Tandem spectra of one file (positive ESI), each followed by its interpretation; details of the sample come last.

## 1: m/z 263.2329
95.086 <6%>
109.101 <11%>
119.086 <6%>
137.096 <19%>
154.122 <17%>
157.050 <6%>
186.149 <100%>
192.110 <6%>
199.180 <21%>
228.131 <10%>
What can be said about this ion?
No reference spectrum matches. Formula candidates: C13H31N2O3+ (score 0.20, explains 57%). It comes off at 354 s.

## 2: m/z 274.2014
109.101 <36%> [C8H13+]
123.081 <43%> [C8H11O+]
139.076 <36%> [C8H11O2+]
153.091 <43%>
165.091 <100%>
179.107 <44%> [C11H15O2+ loss of C3H13NO2]
197.117 <30%> [C11H17O3+ loss of C3H11NO]
225.113 <34%>
239.128 <52%>
239.164 <46%> [C14H23O3+ loss of H2O + NH3]
Which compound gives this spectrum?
Ion C14H28NO4+, likely [M+NH4]+ of C14H24O4; structure open. (p = 0.86). It comes off at 360 s.

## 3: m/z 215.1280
91.054 <19%> [C7H7+]
105.070 <12%> [C8H9+]
107.086 <13%> [C8H11+]
109.101 <23%> [C8H13+]
133.101 <100%> [C10H13+ loss of CH6O4]
151.112 <57%> [C10H15O+ loss of CH2O2 + H2O]
161.096 <18%> [C11H13O+ loss of 3 H2O]
179.107 <11%> [C11H15O2+ loss of 2 H2O]
197.117 <10%> [C11H17O3+ loss of H2O]
215.128 <94%> [C11H19O4+ precursor]
Identity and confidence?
A weak lead: FA 11:2;O2, C11H18O4, [M+H]+. (p = 0.61). It comes off at 364 s.

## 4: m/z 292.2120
97.065 <30%> [C6H9O+]
105.070 <63%> [C8H9+]
106.073 <43%>
113.060 <100%> [C6H9O2+]
133.065 <70%> [C9H9O+]
134.068 <71%>
135.081 <57%> [C9H11O+]
136.084 <52%>
151.075 <51%> [C9H11O2+]
274.146 <33%>
Which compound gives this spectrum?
Ion formula probably C14H30NO5+. A better scan would help confirm this. (p = 0.75). It comes off at 367 s.

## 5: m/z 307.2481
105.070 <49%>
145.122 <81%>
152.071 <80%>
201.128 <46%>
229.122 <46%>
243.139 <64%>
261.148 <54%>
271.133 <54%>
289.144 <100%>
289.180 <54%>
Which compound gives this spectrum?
Ion formula probably C16H35O5+. A better scan would help confirm this. It comes off at 368 s.

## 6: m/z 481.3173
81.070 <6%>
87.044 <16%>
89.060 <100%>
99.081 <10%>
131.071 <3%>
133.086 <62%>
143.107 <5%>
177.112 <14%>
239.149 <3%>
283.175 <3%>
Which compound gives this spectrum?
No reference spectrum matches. Formula candidates: C27H45O7+ (score 0.28, explains 89%). By mass alone: 143.107 C8H15O2+, 133.086 C6H13O3+, 99.081 C6H11O+, 89.060 C4H9O2+, 87.044 C4H7O2+, 81.070 C6H9+. It comes off at 374 s.

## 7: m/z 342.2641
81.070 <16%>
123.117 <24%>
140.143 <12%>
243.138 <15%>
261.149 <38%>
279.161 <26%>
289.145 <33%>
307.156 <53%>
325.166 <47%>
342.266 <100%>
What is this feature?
Ion formula probably C19H36NO4+. Some main peaks are unassigned, so the spectrum may be mixed. It comes off at 374 s.

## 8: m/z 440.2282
99.044 <43%> [C5H7O2+]
341.175 <58%> [C21H25O4+ loss of CH9NO4]
359.149 <53%> [C20H23O6+ loss of C2H11NO2]
359.186 <62%> [C21H27O5+ loss of CH7NO3]
369.170 <43%> [C22H25O5+ loss of H9NO3]
377.158 <50%>
387.183 <93%>
405.153 <91%>
405.193 <100%>
423.158 <61%>
Best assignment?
Ion C22H34NO8+, likely [M+NH4]+ of C22H30O8; structure open. (p = 0.91). It comes off at 376 s.

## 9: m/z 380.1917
87.044 <100%> [C4H7O2+]
105.055 <23%> [C4H9O3+]
155.070 <71%> [C8H11O3+]
173.081 <45%> [C8H13O4+]
191.092 <32%> [C8H15O5+]
259.118 <24%> [C12H19O6+]
277.128 <12%> [C12H21O7+]
345.170 <15%>
363.143 <10%>
363.181 <17%>
Identity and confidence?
Tentatively CC(O)CC(=O)OC(C)CC(=O)OC(C)CC(=O)OC(C)CC(=O)O (C16H26O9, [M+NH4]+). (p = 0.70). It comes off at 377 s.
Ranked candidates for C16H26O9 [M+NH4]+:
  CC(O)CC(=O)OC(C)CC(=O)OC(C)CC(=O)OC(C)CC(=O)O: 70%
  not listed: 30%

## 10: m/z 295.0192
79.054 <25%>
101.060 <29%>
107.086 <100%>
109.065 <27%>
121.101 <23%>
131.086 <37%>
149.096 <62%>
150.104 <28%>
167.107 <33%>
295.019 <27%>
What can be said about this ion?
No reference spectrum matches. No formula scored well. By mass alone: 79.054 C6H7+. It comes off at 377 s.

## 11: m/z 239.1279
107.086 <42%> [C8H11+]
121.101 <46%> [C9H13+]
133.101 <48%> [C10H13+]
137.096 <46%> [C9H13O+]
159.117 <52%> [C12H15+ loss of CH4O4]
161.133 <77%> [C12H17+ loss of CH2O4]
179.107 <46%> [C11H15O2+ loss of C2H4O2]
203.143 <100%>
221.118 <53%> [C13H17O3+ loss of H2O]
221.154 <95%>
What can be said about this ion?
Ion C13H19O4+, likely [M+H]+ of C13H18O4; structure open. (p = 0.84). It comes off at 378 s.

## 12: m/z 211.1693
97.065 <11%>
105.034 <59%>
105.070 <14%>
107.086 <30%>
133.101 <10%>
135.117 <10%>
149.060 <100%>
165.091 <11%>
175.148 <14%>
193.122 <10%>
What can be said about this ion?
Ion C13H23O2+, likely [M+H]+ of C13H22O2; structure open. It comes off at 380 s.

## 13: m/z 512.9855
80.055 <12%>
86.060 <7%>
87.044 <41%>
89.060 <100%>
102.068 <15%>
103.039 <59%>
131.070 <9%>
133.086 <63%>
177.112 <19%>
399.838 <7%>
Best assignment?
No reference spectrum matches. No formula scored well. By mass alone: 133.086 C6H13O3+, 131.070 C6H11O3+, 103.039 C4H7O3+, 89.060 C4H9O2+, 87.044 C4H7O2+, 86.060 C4H8NO+. It comes off at 384 s.

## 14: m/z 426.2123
99.044 <17%> [C5H7O2+]
215.128 <100%> [C11H19O4+]
259.154 <7%> [C13H23O5+]
327.159 <8%> [C20H23O4+ loss of CH9NO4]
345.170 <12%> [C20H25O5+ loss of CH7NO3]
363.181 <9%> [C20H27O6+ loss of CH5NO2]
373.164 <12%> [C21H25O6+ loss of 2 H2O + NH3]
391.175 <20%> [C21H27O7+ loss of H2O + NH3]
391.230 <9%>
409.195 <10%>
What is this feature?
Ion C21H32NO8+, likely [M+NH4]+ of C21H28O8; structure open. A better scan would help confirm this. (p = 0.92). It comes off at 384 s.

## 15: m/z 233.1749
81.070 <96%> [C6H9+]
97.065 <55%> [C6H9O+]
99.081 <59%> [C6H11O+]
115.076 <100%> [C6H11O2+]
123.081 <70%> [C8H11O+]
152.083 <68%>
157.104 <70%>
157.122 <77%> [C9H17O2+ loss of C3H8O2]
187.112 <75%>
215.106 <65%>
What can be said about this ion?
Composition C12H25O4+; not identified further. A better scan would help confirm this. (p = 0.95). It comes off at 384 s.

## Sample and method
Source given for the study: environmental samples
Mass spectrometer: Q Exactive
Study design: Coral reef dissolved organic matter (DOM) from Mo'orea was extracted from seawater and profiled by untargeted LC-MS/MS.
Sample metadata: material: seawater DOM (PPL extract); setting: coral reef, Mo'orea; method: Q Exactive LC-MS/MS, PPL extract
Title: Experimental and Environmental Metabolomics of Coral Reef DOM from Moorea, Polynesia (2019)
